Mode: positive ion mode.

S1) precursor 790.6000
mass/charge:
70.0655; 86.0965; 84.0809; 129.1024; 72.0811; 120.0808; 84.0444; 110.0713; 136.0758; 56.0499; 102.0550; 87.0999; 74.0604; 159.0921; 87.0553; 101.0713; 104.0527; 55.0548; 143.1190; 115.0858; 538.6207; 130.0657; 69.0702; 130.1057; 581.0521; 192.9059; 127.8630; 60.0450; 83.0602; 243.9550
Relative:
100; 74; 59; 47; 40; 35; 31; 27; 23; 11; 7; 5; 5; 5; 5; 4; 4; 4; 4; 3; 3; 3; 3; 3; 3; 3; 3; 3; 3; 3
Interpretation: Low-mass fragments fit 136.0758 C8H10NO+, 129.1024 C6H13N2O+, 120.0808 C8H10N+, 110.0713 C5H8N3+, 102.0550 C4H8NO2+, 86.0965 C5H12N+, 84.0809 C5H10N+, 84.0444 C4H6NO+, 74.0604 C3H8NO+, 72.0811 C4H10N+, 70.0655 C4H8N+, 56.0499 C3H6N+. Often a marker: 136.0758 (tyrosine immonium), 120.0808 (phenylalanine immonium), 110.0713 (histidine immonium); isomers are possible. No formula scored well. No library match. RT 4.1 min.

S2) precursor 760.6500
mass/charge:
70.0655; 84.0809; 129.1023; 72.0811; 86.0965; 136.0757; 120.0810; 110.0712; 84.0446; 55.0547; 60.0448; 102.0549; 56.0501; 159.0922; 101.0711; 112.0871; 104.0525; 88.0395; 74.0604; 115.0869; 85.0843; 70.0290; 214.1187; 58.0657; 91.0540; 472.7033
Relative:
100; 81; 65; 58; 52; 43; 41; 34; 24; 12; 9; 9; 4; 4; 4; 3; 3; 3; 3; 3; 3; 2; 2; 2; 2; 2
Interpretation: Low-mass fragments fit 136.0757 C8H10NO+, 129.1023 C6H13N2O+, 120.0810 C8H10N+, 110.0712 C5H8N3+, 102.0549 C4H8NO2+, 86.0965 C5H12N+, 84.0809 C5H10N+, 84.0446 C4H6NO+, 72.0811 C4H10N+, 70.0655 C4H8N+, 60.0448 C2H6NO+, 55.0547 C4H7+. Often a marker: 136.0757 (tyrosine immonium), 120.0810 (phenylalanine immonium), 110.0712 (histidine immonium); isomers are possible. No formula scored well. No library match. RT 3.9 min.

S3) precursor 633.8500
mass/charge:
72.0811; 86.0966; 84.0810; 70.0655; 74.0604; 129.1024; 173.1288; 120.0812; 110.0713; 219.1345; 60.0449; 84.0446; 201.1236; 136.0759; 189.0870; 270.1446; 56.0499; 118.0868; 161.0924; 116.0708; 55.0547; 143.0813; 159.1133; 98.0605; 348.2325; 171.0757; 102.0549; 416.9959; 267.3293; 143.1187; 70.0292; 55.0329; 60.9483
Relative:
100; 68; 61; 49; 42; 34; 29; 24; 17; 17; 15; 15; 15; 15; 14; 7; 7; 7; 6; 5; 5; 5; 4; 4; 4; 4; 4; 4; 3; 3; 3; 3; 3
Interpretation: Low-mass fragments fit 173.1288 C8H17N2O2+, 161.0924 C6H13N2O3+, 143.0813 C6H11N2O2+, 136.0759 C8H10NO+, 129.1024 C6H13N2O+, 120.0812 C8H10N+, 118.0868 C5H12NO2+, 116.0708 C5H10NO2+, 110.0713 C5H8N3+, 86.0966 C5H12N+, 84.0810 C5H10N+, 84.0446 C4H6NO+, 74.0604 C3H8NO+, 72.0811 C4H10N+, 70.0655 C4H8N+, 60.0449 C2H6NO+, 56.0499 C3H6N+, 55.0547 C4H7+. Often a marker: 120.0812 (phenylalanine immonium), 110.0713 (histidine immonium), 86.0966 (leucine or isoleucine immonium); isomers are possible. No formula scored well. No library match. RT 3.5 min.

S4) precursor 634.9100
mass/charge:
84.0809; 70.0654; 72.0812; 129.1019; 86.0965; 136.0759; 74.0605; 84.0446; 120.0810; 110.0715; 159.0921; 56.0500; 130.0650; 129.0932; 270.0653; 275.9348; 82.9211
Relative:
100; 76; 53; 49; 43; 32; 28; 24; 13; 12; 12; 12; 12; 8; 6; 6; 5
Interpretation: Low-mass fragments fit 159.0921 C10H11N2+, 136.0759 C8H10NO+, 130.0650 C9H8N+, 120.0810 C8H10N+, 110.0715 C5H8N3+, 86.0965 C5H12N+, 84.0809 C5H10N+, 84.0446 C4H6NO+, 74.0605 C3H8NO+, 72.0812 C4H10N+, 70.0654 C4H8N+, 56.0500 C3H6N+. Often a marker: 136.0759 (tyrosine immonium), 86.0965 (leucine or isoleucine immonium), 84.0809 (lysine or pipecolate immonium); isomers are possible. No formula scored well. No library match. RT 3.4 min.

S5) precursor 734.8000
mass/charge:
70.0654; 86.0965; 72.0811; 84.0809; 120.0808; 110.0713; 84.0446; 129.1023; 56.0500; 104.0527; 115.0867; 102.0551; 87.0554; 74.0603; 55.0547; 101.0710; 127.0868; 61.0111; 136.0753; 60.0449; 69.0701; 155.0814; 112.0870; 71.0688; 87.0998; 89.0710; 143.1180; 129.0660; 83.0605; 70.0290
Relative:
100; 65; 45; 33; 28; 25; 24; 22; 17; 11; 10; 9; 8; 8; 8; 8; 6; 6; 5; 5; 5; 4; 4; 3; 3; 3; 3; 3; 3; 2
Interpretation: Low-mass fragments fit 129.1023 C6H13N2O+, 127.0868 C6H11N2O+, 120.0808 C8H10N+, 115.0867 C5H11N2O+, 110.0713 C5H8N3+, 102.0551 C4H8NO2+, 101.0710 C4H9N2O+, 87.0554 C3H7N2O+, 86.0965 C5H12N+, 84.0809 C5H10N+, 84.0446 C4H6NO+, 74.0603 C3H8NO+, 72.0811 C4H10N+, 70.0654 C4H8N+, 60.0449 C2H6NO+, 56.0500 C3H6N+, 55.0547 C4H7+. Often a marker: 120.0808 (phenylalanine immonium), 110.0713 (histidine immonium), 86.0965 (leucine or isoleucine immonium); isomers are possible. No formula scored well. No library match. RT 4.0 min.

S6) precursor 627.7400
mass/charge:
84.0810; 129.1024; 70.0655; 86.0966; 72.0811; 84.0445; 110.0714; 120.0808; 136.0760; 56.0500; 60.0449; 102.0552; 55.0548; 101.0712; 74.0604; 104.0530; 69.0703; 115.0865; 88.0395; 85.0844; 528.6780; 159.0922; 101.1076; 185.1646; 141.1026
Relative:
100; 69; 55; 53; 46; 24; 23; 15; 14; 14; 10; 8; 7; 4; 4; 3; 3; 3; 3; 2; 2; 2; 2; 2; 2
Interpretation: Low-mass fragments fit 136.0760 C8H10NO+, 129.1024 C6H13N2O+, 120.0808 C8H10N+, 110.0714 C5H8N3+, 102.0552 C4H8NO2+, 86.0966 C5H12N+, 84.0810 C5H10N+, 84.0445 C4H6NO+, 72.0811 C4H10N+, 70.0655 C4H8N+, 60.0449 C2H6NO+, 56.0500 C3H6N+, 55.0548 C4H7+. Often a marker: 120.0808 (phenylalanine immonium), 110.0714 (histidine immonium), 86.0966 (leucine or isoleucine immonium); isomers are possible. No formula scored well. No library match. RT 3.3 min.

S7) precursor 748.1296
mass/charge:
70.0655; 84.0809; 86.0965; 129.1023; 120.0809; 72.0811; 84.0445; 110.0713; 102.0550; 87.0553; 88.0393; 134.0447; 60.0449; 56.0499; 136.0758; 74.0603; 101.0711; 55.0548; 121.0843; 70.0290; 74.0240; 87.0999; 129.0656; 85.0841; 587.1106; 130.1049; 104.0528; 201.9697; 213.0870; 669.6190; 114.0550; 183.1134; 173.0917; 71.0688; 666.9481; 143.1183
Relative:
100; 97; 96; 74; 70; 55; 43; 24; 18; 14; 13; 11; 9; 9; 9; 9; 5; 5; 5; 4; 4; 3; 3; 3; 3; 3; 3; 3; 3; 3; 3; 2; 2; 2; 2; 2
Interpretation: Low-mass fragments fit 136.0758 C8H10NO+, 129.1023 C6H13N2O+, 120.0809 C8H10N+, 110.0713 C5H8N3+, 102.0550 C4H8NO2+, 101.0711 C4H9N2O+, 88.0393 C3H6NO2+, 87.0553 C3H7N2O+, 86.0965 C5H12N+, 84.0809 C5H10N+, 84.0445 C4H6NO+, 74.0603 C3H8NO+, 72.0811 C4H10N+, 70.0655 C4H8N+, 60.0449 C2H6NO+, 56.0499 C3H6N+, 55.0548 C4H7+. Often a marker: 120.0809 (phenylalanine immonium), 110.0713 (histidine immonium), 86.0965 (leucine or isoleucine immonium); isomers are possible. No formula scored well. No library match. RT 3.6 min.

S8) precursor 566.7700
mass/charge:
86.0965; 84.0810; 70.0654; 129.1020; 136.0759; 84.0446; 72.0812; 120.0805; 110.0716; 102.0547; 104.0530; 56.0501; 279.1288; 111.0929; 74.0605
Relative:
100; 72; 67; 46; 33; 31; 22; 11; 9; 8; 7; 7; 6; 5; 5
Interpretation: Low-mass fragments fit 136.0759 C8H10NO+, 129.1020 C6H13N2O+, 120.0805 C8H10N+, 110.0716 C5H8N3+, 102.0547 C4H8NO2+, 86.0965 C5H12N+, 84.0810 C5H10N+, 84.0446 C4H6NO+, 74.0605 C3H8NO+, 72.0812 C4H10N+, 70.0654 C4H8N+, 56.0501 C3H6N+. Often a marker: 136.0759 (tyrosine immonium), 86.0965 (leucine or isoleucine immonium), 84.0810 (lysine or pipecolate immonium); isomers are possible. No formula scored well. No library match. RT 3.5 min.

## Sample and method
Source: Mus musculus
Mass spectrometer: Q Exactive
Preparation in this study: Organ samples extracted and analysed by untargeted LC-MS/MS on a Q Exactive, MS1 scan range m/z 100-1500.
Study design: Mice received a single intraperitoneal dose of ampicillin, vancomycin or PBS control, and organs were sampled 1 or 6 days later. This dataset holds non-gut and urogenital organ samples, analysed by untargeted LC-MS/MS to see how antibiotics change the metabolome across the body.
Sample metadata: material: thymus; sex: female
Project: ABX 3D Mouse Plates 22-28
